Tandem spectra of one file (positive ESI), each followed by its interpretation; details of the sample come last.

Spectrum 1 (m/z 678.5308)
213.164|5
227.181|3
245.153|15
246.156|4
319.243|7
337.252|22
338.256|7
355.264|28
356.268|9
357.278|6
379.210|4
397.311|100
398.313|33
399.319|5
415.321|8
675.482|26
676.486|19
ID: Best ion formula, uncertain: C40H72NO7+. Another ion of the same compound would help confirm this. Much of the strong signal is not assigned to this ion. Retention time: 370 s.

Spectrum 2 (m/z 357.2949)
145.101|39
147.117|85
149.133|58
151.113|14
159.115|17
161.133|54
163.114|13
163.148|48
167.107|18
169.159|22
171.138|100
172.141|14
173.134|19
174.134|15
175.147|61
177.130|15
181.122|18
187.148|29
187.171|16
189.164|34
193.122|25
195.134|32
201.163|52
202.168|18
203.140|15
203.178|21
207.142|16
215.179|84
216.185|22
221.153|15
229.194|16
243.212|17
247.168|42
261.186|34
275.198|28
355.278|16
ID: Low-mass fragments fit 169.159 C11H21O+, 149.133 C11H17+, 147.117 C11H15+, 145.101 C11H13+. No formula scored well. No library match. Retention time: 342 s.

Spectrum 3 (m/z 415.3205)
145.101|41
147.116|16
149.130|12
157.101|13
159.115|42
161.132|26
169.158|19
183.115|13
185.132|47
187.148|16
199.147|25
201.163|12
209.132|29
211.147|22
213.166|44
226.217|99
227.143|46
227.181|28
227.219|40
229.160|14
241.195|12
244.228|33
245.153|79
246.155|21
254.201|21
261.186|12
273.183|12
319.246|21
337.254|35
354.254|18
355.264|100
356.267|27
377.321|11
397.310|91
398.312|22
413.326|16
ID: Tentatively CC(C)OC(=O)CCC(C)C1CCC2C3C(O)CC4CC(O)CCC4(C)C3CC(O)C12C or a related isomer (C27H46O5, [M+H-2H2O]+). Likely class: Steroids and steroid derivatives. Estimated probability 0.50. Retention time: 358 s.
Chance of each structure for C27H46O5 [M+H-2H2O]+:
39% CC(C)OC(=O)CCC(C)C1CCC2C3C(O)CC4CC(O)CCC4(C)C3CC(O)C12C
12% CCCOC(=O)CCC(C)C1CCC2C3C(O)CC4CC(O)CCC4(C)C3CC(O)C12C
6% CC(C)OC1CCC2(C)C(C1)CC(O)C1C2CC(O)C2(C)C(C(C)CCC(=O)O)CCC12
43% none of these
Annotated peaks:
m/z 397.310 C27H41O2+ (loss of H2O)
m/z 355.264 C24H35O2+ (loss of C3H8O)
m/z 354.254 C24H34O2+•
m/z 337.254 C24H33O+ (loss of C3H10O2)
m/z 261.186 C17H25O2+
m/z 245.153 C16H21O2+
m/z 241.195 C18H25+
m/z 229.160 C16H21O+
m/z 227.143 C16H19O+
m/z 211.147 C16H19+
m/z 209.132 C16H17+
m/z 187.148 C14H19+
m/z 185.132 C14H17+
m/z 169.158 C11H21O+
m/z 161.132 C12H17+
m/z 157.101 C12H13+
m/z 145.101 C11H13+

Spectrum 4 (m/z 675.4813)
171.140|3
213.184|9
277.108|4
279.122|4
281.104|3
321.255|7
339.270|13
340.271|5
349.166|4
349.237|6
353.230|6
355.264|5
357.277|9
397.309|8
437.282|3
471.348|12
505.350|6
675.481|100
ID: No formula scored well. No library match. Retention time: 387 s.

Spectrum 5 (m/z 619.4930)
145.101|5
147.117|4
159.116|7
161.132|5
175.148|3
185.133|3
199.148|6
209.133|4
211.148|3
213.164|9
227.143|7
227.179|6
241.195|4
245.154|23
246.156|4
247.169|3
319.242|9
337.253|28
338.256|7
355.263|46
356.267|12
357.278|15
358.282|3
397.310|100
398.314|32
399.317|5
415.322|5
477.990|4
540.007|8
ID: Composition C38H67O6+; not identified further. Much of the strong signal is not assigned to this ion. Retention time: 356 s.

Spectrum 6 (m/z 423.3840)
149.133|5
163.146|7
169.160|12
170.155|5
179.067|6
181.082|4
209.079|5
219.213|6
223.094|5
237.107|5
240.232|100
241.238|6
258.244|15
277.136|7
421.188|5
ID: Composition C27H51O3+; not identified further. Another ion of the same compound would help confirm this. Much of the strong signal is not assigned to this ion. Retention time: 375 s.

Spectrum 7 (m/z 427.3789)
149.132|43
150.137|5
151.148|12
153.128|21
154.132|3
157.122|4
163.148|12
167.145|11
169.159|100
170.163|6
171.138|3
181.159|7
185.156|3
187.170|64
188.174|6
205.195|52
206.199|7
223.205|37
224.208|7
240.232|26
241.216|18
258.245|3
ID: Ion C26H51O4+, likely [M+H]+ of C26H50O4; structure open. Likely class: Fatty Acyls. Estimated probability 1.00. Retention time: 353 s.
Chance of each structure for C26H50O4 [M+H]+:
30% 15-undecanoyloxypentadecanoic acid, CCCCCCCCCCC(=O)OCCCCCCCCCCCCCCC(=O)O
6% CCCCCCCCCCCCC(CC(=O)O)OC(=O)CCCCCCCCCC (in silico)
64% none of these
Annotated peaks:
m/z 241.216 C15H29O2+
m/z 223.205 C15H27O+
m/z 205.195 C15H25+
m/z 187.170 C11H23O2+
m/z 181.159 C12H21O+
m/z 169.159 C11H21O+
m/z 163.148 C12H19+
m/z 157.122 C9H17O2+
m/z 153.128 C10H17O+
m/z 151.148 C11H19+
m/z 149.132 C11H17+

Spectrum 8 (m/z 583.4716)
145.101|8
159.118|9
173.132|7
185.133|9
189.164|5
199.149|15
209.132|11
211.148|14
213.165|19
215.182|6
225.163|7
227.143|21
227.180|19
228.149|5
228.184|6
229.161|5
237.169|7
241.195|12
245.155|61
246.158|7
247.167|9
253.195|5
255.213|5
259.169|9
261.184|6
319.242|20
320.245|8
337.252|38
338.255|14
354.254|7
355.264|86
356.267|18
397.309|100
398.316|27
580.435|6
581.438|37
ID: Best ion formula, uncertain: C38H63O4+. Estimated probability 0.65. Retention time: 367 s.
Chance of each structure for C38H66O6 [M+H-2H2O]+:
48% CCCCCCCCCCCCCC(=O)OC1CCC2(C)C(C1)CC(O)C1C2CC(O)C2(C)C(C(C)CCC(=O)O)CCC12
52% none of these
Annotated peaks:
m/z 397.309 C27H41O2+
m/z 355.264 C24H35O2+
m/z 337.252 C24H33O+
m/z 319.242 C24H31+
m/z 261.184 C17H25O2+
m/z 259.169 C17H23O2+
m/z 253.195 C19H25+
m/z 241.195 C18H25+
m/z 227.180 C17H23+
m/z 227.143 C16H19O+
m/z 213.165 C16H21+
m/z 211.148 C16H19+
m/z 209.132 C16H17+
m/z 199.149 C15H19+
m/z 189.164 C14H21+
m/z 185.133 C14H17+
m/z 173.132 C13H17+
m/z 145.101 C11H13+

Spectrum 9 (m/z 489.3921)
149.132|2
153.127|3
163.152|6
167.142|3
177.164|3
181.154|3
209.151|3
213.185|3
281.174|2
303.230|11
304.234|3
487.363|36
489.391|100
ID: Best ion formula, uncertain: C31H53O4+. A better scan would help confirm this. Retention time: 381 s.

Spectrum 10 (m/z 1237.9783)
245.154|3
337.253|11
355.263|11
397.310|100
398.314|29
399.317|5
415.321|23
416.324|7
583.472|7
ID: Ion C76H133O12+, likely [2M+H]+ of C38H66O6; structure open. Likely class: Steroids and steroid derivatives. Another ion of the same compound would help confirm this. Estimated probability 0.77. Retention time: 358 s.
Annotated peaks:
m/z 415.321 C27H43O3+
m/z 397.310 C27H41O2+
m/z 355.263 C24H35O2+
m/z 337.253 C24H33O+

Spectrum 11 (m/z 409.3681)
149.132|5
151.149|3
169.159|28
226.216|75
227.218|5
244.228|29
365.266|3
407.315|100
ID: Best ion formula, uncertain: C26H49O3+. Another ion of the same compound would help confirm this. Much of the strong signal is not assigned to this ion. Retention time: 364 s.

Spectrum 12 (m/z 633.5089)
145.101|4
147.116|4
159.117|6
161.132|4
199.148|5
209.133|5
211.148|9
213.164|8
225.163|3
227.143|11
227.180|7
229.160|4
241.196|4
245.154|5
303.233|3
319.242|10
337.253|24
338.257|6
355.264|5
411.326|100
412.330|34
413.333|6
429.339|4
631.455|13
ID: Best ion formula, uncertain: C39H69O6+. Much of the strong signal is not assigned to this ion. Retention time: 375 s.

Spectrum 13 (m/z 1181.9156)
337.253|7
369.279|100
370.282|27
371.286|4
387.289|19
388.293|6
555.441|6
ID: Best ion formula, uncertain: C72H125O12+. Another ion of the same compound would help confirm this. Estimated probability 0.82. Retention time: 342 s.
Annotated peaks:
m/z 387.289 C25H39O3+
m/z 369.279 C25H37O2+
m/z 337.253 C24H33O+

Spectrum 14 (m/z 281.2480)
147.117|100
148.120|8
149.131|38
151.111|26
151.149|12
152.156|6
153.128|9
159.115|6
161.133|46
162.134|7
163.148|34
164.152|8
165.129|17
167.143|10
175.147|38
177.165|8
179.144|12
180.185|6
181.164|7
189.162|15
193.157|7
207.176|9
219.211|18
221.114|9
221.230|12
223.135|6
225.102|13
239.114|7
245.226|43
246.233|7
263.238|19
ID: Precursor loses H2O to 263.238, 2 H2O to 245.226. Low-mass fragments fit 167.143 C11H19O+, 163.148 C12H19+. No formula scored well. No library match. Retention time: 391 s.

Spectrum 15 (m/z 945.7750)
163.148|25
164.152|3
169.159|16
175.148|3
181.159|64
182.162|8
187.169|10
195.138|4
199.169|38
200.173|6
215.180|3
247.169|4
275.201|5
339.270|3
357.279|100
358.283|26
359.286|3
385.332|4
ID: Low-mass fragments fit 169.159 C11H21O+, 163.148 C12H19+. No formula scored well. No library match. Retention time: 344 s.

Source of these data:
MS platform: maXis
Method: LC-MS/MS, maXis Q-ToF, positive mode
Material: synthetic acyl ester mixture with fatty acid C11:0
Run type: standard
Data set: Synthetic mixtures of acyl esters
